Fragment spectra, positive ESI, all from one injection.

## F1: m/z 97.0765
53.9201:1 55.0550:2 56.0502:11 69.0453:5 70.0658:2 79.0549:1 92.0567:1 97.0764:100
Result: Fragment formulas: 70.0658 C4H8N+, 69.0453 C3H5N2+, 56.0502 C3H6N+, 55.0550 C4H7+. Tentative composition C5H9N2+. (p = 0.88). Retention 8.3 min.

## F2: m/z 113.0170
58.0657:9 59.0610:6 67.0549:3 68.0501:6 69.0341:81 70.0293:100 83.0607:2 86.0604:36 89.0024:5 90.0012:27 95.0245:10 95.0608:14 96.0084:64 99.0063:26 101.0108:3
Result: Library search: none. No confident formula. Retention 8.4 min.

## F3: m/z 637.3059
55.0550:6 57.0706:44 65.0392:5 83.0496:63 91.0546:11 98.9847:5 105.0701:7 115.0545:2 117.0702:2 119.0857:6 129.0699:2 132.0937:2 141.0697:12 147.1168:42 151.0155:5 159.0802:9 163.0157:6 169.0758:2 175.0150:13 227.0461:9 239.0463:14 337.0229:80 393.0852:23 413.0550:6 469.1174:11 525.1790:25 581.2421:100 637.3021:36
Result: Peaks explained: 581.2421 C29H43O8P2+, 337.0229 C11H15O8P2+. Tentative composition C33H51O8P2+. (p = 0.66). Retention 8.1 min.
Chance of each structure for C33H50O8P2 [M+H]+: CC(C)(C)c1ccc(OP2(=O)OCC3(CO2)COP(=O)(Oc2ccc(C(C)(C)C)cc2C(C)(C)C)OC3)c(C(C)(C)C)c1: 49%; none of these: 51%

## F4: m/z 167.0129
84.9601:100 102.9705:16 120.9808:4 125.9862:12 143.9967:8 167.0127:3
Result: Likely inorganic or metal-containing ion. (p = 0.80). Retention 8.3 min.

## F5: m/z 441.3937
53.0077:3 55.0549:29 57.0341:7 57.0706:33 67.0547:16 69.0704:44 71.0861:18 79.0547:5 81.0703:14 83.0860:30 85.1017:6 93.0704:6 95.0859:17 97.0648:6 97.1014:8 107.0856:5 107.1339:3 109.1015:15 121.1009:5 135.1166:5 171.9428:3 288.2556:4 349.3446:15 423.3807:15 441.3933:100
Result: Main product ions: 83.0860 C6H11+, 69.0704 C5H9+, 57.0706 C4H9+, 55.0549 C4H7+. Tentatively the lipid MG 24:1 (C27H52O4, [M+H]+). (p = 0.59). Retention 8.4 min.

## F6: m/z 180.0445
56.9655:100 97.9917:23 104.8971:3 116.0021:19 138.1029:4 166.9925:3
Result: Probably not a sample metabolite as such: calcium adduct ion, CaC6H10N3O+. (p = 0.90). Retention 8.2 min.

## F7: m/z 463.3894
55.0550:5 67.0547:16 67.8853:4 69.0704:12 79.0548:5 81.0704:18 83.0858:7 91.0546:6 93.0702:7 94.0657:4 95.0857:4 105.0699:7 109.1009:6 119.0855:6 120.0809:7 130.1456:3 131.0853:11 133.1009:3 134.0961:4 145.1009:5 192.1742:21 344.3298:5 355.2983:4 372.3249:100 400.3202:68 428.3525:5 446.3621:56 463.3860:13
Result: Fragments: 446.3621 C28H48NO3+, 400.3202 C26H42NO2+. Composition C28H51N2O3+; not identified further. (p = 0.94). Retention 8.5 min.

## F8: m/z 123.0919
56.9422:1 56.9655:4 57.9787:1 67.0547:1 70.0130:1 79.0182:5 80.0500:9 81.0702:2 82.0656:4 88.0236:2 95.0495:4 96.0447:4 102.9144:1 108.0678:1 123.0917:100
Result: Composition C7H11N2+; not identified further. A better scan would help confirm this. Retention 8.3 min.

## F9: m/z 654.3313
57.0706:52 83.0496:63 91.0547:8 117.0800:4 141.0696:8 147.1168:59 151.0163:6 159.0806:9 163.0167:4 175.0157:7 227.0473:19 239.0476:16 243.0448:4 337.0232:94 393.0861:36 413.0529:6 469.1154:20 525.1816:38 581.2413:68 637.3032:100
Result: Peaks explained: 581.2413 C29H43O8P2+, 337.0232 C11H15O8P2+, 83.0496 C5H7O+. Tentative composition C33H54NO8P2+. (p = 0.79). Retention 8.2 min.

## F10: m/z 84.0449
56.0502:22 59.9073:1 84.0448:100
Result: Likely formula C4H5NO ([M+H]+, ion C4H6NO+). A better scan would help confirm this. (p = 0.75). Retention 8.5 min.

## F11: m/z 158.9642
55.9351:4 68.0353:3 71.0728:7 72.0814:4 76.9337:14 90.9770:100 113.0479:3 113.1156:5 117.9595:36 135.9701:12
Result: Likely inorganic or metal-containing ion. (p = 0.80). Retention 8.3 min.

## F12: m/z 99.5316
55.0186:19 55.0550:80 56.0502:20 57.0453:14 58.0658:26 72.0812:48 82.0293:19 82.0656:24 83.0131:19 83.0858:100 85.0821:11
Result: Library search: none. No confident formula. Retention 8.5 min.

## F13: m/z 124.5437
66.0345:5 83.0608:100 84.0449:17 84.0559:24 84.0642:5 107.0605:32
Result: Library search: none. No confident formula. Retention 8.3 min.

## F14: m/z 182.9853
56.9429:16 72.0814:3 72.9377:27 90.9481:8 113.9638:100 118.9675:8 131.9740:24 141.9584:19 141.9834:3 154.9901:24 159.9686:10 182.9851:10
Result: Likely inorganic or metal-containing ion. (p = 0.80). Retention 8.2 min.

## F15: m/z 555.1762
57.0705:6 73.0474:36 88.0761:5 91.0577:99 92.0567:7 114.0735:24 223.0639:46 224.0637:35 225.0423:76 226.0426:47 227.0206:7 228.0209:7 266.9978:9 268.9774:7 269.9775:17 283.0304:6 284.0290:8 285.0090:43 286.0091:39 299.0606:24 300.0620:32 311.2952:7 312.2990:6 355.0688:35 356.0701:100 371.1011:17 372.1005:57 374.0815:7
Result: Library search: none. No confident formula. Small ions: 88.0761 C4H10NO+, 57.0705 C4H9+. Retention 8.3 min.

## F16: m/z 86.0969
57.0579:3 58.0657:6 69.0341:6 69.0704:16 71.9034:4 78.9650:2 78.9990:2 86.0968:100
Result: Peaks explained: 69.0704 C5H9+, 58.0657 C3H8N+. Likely formula C5H11N ([M+H]+, ion C5H12N+). (p = 0.87). Retention 8.4 min.
Chance of each structure for C5H11N [M+H]+: Piperidine, C1CCNCC1: 39%; 3-methylbutan-1-imine, CC(C)CC=N: 10%; 2-methylbutan-1-imine, CCC(C)C=N: 4%; none of these: 47%

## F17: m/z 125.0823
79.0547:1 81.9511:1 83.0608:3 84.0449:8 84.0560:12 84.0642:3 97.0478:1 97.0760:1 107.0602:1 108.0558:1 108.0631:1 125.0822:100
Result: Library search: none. No confident formula. Small ions: 108.0558 C5H6N3+, 97.0760 C5H9N2+, 84.0449 C4H6NO+, 83.0608 C4H7N2+, 79.0547 C6H7+. Retention 8.2 min.

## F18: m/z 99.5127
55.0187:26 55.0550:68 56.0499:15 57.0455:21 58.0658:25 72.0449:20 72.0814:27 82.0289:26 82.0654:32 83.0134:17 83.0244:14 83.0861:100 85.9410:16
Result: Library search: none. No confident formula. Retention 8.3 min.

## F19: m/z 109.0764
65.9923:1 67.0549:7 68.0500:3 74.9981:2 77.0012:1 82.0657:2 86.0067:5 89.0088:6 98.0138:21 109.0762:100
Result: Assigned ions: 82.0657 C5H8N+, 68.0500 C4H6N+, 67.0549 C5H7+. Likely formula C6H8N2 ([M+H]+, ion C6H9N2+). Retention 8.3 min.

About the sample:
Instrument: Q Exactive Plus
Material: backyard soil
Method: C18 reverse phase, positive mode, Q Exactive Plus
State: OK
Setting: city: McLoud
Extract: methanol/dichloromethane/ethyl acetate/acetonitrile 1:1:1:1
Study: Universtiy of Oklahoma USA soils 2019
